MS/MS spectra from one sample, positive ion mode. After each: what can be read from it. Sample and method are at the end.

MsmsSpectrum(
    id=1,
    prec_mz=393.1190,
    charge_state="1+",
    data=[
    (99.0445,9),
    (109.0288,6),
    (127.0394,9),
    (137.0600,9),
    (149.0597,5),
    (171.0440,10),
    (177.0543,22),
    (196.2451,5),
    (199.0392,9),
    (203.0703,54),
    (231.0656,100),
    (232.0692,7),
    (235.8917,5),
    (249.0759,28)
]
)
Low-mass fragments fit 137.0600 C8H9O2+, 127.0394 C6H7O3+, 109.0288 C6H5O2+, 99.0445 C5H7O2+. No formula scored well. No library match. Elutes at 2.1 min.

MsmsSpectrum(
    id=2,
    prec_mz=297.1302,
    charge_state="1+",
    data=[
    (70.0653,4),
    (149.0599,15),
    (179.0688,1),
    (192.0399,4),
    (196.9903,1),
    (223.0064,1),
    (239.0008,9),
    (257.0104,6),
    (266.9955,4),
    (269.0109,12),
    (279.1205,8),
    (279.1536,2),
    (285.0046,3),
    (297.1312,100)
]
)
Mass differences fit H2O to 279.1205. Low-mass fragments fit 70.0653 C4H8N+. No formula scored well. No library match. Elutes at 2.1 min.

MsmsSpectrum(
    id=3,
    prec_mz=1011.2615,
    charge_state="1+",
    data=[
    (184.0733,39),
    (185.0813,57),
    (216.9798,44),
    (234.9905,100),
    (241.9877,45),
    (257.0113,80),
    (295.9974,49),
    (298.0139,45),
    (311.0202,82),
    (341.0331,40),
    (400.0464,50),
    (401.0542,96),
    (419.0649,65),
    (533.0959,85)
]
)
No formula scored well. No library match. Elutes at 2.2 min.

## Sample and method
Mass spectrometer: Q Exactive
Sample: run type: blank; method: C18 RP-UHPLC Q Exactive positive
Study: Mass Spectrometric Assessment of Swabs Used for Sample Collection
